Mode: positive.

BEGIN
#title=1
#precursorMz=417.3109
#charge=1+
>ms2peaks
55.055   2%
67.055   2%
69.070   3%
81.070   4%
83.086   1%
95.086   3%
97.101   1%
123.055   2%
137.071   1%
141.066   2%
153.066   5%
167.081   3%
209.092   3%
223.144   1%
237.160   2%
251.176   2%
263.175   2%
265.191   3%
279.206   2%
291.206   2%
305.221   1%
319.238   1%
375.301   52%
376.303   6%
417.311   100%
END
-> Ion formula probably C25H41N2O3+. RT = 8.8 min.
Peaks: 417.311 = precursor; 375.301 = C23H39N2O2+; 265.191 = C15H25N2O2+; 251.176 = C14H23N2O2+; 209.092 = C10H13N2O3+; 167.081 = C8H11N2O2+; 153.066 = C7H9N2O2+; 95.086 = C7H11+; 81.070 = C6H9+; 69.070 = C5H9+; 67.055 = C5H7+; 55.055 = C4H7+

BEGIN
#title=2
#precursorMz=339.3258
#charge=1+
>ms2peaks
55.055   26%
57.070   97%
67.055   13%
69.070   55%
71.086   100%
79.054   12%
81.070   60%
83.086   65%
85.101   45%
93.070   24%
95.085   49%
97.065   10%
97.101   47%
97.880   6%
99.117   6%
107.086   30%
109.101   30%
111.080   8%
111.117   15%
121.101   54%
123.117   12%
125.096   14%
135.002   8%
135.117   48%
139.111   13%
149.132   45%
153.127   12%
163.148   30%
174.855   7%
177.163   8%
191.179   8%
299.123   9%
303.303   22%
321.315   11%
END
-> [M+H-H2O]+ of C22H44O3; a weak lead is 8-hydroxydocosanoic acid, CCCCCCCCCCCCCCC(O)CCCCCCC(=O)O or something close to it. Likely class: Fatty Acyls. RT = 8.1 min.
Peaks: 321.315 = C22H41O+; 303.303 = C22H39+; 177.163 = C13H21+; 163.148 = C12H19+; 153.127 = C10H17O+; 149.132 = C11H17+; 139.111 = C9H15O+; 135.117 = C10H15+; 125.096 = C8H13O+; 123.117 = C9H15+; 121.101 = C9H13+; 111.117 = C8H15+; 111.080 = C7H11O+; 109.101 = C8H13+; 107.086 = C8H11+; 99.117 = C7H15+; 97.101 = C7H13+; 97.065 = C6H9O+; 95.085 = C7H11+; 93.070 = C7H9+; 85.101 = C6H13+; 83.086 = C6H11+; 81.070 = C6H9+; 79.054 = C6H7+; 71.086 = C5H11+; 69.070 = C5H9+; 67.055 = C5H7+; 57.070 = C4H9+; 55.055 = C4H7+

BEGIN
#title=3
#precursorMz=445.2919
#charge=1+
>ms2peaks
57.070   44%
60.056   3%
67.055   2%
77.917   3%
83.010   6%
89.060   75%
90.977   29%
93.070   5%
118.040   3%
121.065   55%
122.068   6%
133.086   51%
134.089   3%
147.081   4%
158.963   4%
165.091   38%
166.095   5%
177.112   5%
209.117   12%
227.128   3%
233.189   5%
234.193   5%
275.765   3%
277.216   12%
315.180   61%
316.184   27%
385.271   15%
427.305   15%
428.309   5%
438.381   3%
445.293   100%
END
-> Neutral losses: C2H4O2 to 385.271. Small ions: 93.070 C7H9+, 89.060 C4H9O2+, 57.070 C4H9+. No formula scored well. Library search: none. RT = 8.4 min

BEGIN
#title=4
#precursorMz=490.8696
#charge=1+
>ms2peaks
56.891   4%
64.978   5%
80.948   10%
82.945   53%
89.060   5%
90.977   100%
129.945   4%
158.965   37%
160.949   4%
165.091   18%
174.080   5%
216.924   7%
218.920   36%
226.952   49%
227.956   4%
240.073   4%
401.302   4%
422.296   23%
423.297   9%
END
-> Likely inorganic or metal-containing ion. RT = 8.1 min

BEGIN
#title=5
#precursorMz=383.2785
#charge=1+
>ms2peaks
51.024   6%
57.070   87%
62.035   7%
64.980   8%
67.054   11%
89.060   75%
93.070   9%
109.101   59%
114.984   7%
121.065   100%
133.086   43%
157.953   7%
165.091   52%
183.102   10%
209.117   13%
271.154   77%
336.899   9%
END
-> [M+H]+ of C22H38O5, probably Triton X-45(n=4), CC(C)(C)CC(C)(C)c1ccc(OCCOCCOCCOCCO)cc1. RT = 8.3 min.
Peaks: 271.154 = C14H23O5+; 209.117 = C12H17O3+; 183.102 = C10H15O3+; 165.091 = C10H13O2+; 121.065 = C8H9O+; 109.101 = C8H13+; 93.070 = C7H9+; 67.054 = C5H7+; 57.070 = C4H9+
Structure candidates for C22H38O5 [M+H]+, most likely first: Triton X-45(n=4), CC(C)(C)CC(C)(C)c1ccc(OCCOCCOCCOCCO)cc1: 0.75; not listed: 0.25

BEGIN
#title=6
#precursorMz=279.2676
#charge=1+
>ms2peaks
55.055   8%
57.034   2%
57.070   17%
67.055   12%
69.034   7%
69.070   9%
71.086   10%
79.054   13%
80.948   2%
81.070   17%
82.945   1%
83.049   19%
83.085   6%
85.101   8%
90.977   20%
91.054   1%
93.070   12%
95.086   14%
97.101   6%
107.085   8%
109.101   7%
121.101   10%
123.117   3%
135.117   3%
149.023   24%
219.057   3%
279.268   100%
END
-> The ion is C19H35O+. RT = 8.1 min.
Peaks: 279.268 = precursor; 135.117 = C10H15+; 123.117 = C9H15+; 121.101 = C9H13+; 109.101 = C8H13+; 107.085 = C8H11+; 97.101 = C7H13+; 95.086 = C7H11+; 93.070 = C7H9+; 91.054 = C7H7+; 85.101 = C6H13+; 83.085 = C6H11+; 83.049 = C5H7O+; 81.070 = C6H9+; 79.054 = C6H7+; 71.086 = C5H11+; 69.070 = C5H9+; 69.034 = C4H5O+; 67.055 = C5H7+; 57.070 = C4H9+; 57.034 = C3H5O+; 55.055 = C4H7+
Structure candidates for C19H34O [M+H]+, most likely first: nonadec-1-yn-4-one, C#CCC(=O)CCCCCCCCCCCCCCC: 0.07; C#CC(O)C=CCCCCCCCCCCCCCC (in silico): 0.05; not listed: 0.88

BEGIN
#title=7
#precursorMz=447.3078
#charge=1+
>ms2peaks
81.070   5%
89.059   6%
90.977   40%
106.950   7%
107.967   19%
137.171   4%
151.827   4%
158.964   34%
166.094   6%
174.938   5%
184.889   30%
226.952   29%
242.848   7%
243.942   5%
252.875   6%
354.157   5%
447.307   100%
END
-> Small ions: 89.059 C4H9O2+, 81.070 C6H9+. No formula scored well. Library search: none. RT = 8.2 min

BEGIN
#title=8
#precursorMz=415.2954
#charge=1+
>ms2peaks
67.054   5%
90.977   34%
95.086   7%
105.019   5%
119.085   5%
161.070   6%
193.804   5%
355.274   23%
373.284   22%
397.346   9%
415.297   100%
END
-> Neutral losses: C2H2O to 373.284, C2H4O2 to 355.274. Small ions: 119.085 C9H11+, 95.086 C7H11+, 67.054 C5H7+. No formula scored well. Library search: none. RT = 8.5 min

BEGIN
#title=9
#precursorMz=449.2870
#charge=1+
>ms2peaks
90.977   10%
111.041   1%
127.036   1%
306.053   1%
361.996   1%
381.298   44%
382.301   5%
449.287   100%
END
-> Tentatively CC(C)(C)CC(C)(C)c1ccc(OCCOCCOCCOCCOCCO)cc1 (C24H42O6, [M+Na]+). Likely class: Benzene and substituted derivatives. This ion alone may not settle the call. RT = 8.0 min

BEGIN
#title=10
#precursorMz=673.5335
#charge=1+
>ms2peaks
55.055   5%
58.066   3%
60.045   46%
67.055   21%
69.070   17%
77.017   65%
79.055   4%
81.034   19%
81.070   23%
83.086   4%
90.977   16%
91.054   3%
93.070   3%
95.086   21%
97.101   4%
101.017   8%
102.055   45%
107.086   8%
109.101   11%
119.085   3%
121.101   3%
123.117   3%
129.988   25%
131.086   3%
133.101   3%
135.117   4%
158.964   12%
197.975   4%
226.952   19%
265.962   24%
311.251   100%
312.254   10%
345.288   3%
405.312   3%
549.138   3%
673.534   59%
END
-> Small ions: 109.101 C8H13+, 107.086 C8H11+, 102.055 C4H8NO2+, 95.086 C7H11+, 81.070 C6H9+, 81.034 C5H5O+, 69.070 C5H9+, 67.055 C5H7+, 60.045 C2H6NO+. No formula scored well. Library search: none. RT = 8.8 min

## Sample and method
Source: Homo sapiens
MS platform: Q Exactive
Study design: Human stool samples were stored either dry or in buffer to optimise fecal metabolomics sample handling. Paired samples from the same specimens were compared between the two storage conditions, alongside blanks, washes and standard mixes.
Method: C18 RP UHPLC positive, Q Exactive
Material: stool
Treatment: stored in buffer
Project: Neurogerm Core buffer-stored samples.
